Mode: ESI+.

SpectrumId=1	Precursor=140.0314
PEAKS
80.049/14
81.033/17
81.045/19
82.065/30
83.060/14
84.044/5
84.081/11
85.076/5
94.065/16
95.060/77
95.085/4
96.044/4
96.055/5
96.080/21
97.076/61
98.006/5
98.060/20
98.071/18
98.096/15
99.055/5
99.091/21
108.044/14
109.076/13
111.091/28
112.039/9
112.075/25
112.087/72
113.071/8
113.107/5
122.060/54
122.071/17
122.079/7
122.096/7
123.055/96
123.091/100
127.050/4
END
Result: Composition C4H7NNaO3+; not identified further. This ion alone may not settle the call. Observed at 0.4 min.

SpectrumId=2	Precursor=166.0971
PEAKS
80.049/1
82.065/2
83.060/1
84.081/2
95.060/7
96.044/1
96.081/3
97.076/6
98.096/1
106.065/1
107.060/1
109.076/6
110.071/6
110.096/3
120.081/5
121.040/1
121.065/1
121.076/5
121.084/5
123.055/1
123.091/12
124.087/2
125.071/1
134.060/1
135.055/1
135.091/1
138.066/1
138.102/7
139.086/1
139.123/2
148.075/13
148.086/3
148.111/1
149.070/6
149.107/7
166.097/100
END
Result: Best ion formula, uncertain: C8H12N3O+. Observed at 0.4 min.
Annotated peaks: 80.049 = C5H6N+ (loss of C3H6N2O) | 82.065 = C5H8N+ (loss of C3H4N2O) | 83.060 = C4H7N2+ (loss of C4H5NO) | 84.081 = C5H10N+ (loss of C3H2N2O) | 95.060 = C5H7N2+ (loss of C3H5NO) | 96.044 = C5H6NO+ (loss of C3H6N2) | 96.081 = C6H10N+ (loss of C2H2N2O) | 97.076 = C5H9N2+ (loss of C3H3NO) | 98.096 = C6H12N+ (loss of C2N2O) | 106.065 = C7H8N+ (loss of CH4N2O) | 107.060 = C6H7N2+ (loss of C2H5NO) | 109.076 = C6H9N2+ (loss of C2H3NO) | 110.071 = C5H8N3+ (loss of C3H4O) | 110.096 = C7H12N+ (loss of CN2O) | 121.040 = C6H5N2O+ (loss of C2H7N) | 121.076 = C7H9N2+ (loss of CH3NO) | 123.055 = C6H7N2O+ (loss of C2H5N) | 123.091 = C7H11N2+ (loss of HNCO) | 124.087 = C6H10N3+ (loss of C2H2O) | 125.071 = C6H9N2O+ (loss of C2H3N) | 135.055 = C7H7N2O+ (loss of CH5N) | 138.066 = C6H8N3O+ (loss of C2H4) | 138.102 = C7H12N3+ (loss of CO) | 139.086 = C7H11N2O+ (loss of HCN) | 148.086 = C8H10N3+ (loss of H2O) | 149.070 = C8H9N2O+ (loss of NH3) | 166.097 = C8H12N3O+ (precursor)

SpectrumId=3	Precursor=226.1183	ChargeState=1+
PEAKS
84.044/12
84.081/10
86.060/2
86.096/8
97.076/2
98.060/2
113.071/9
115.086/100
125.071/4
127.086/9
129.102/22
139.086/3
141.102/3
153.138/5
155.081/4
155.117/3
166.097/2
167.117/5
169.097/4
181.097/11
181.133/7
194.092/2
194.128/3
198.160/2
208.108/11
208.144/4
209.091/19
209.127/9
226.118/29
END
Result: C10H16N3O3+; most likely C10H15N3O3 as [M+H]+. No structure assigned. Likely class: Carboxylic acids and derivatives. Observed at 0.5 min.
Annotated peaks: 84.044 = C4H6NO+ | 84.081 = C5H10N+ | 86.096 = C5H12N+ | 113.071 = C5H9N2O+ | 115.086 = C5H11N2O+ | 125.071 = C6H9N2O+ | 127.086 = C6H11N2O+ (loss of C4H5NO2) | 129.102 = C6H13N2O+ (loss of C4H3NO2) | 167.117 = C9H15N2O+ (loss of CHNO2) | 181.097 = C9H13N2O2+ (loss of CH3NO) | 208.108 = C10H14N3O2+ (loss of H2O) | 209.091 = C10H13N2O3+ (loss of NH3) | 226.118 = C10H16N3O3+ (precursor)
Structure candidates for C10H15N3O3 [M+H]+, most likely first: 0.08 NC(=O)C1CCCN1C(=O)C1CCC(=O)N1 | 0.04 5-oxo-N-(2-oxopiperidin-3-yl)pyrrolidine-2-carboxamide, O=C1CCC(C(=O)NC2CCCNC2=O)N1 | 0.88 none of these

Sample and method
Organism: Homo sapiens
Acquired on: Q Exactive
Preparation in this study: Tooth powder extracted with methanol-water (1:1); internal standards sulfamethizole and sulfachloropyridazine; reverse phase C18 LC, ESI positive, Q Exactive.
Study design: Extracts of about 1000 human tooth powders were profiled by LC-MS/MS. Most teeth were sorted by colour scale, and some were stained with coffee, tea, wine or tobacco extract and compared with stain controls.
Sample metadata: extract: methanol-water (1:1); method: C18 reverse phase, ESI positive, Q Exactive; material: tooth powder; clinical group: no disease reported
Study: phase2 1000 teeth
MassIVE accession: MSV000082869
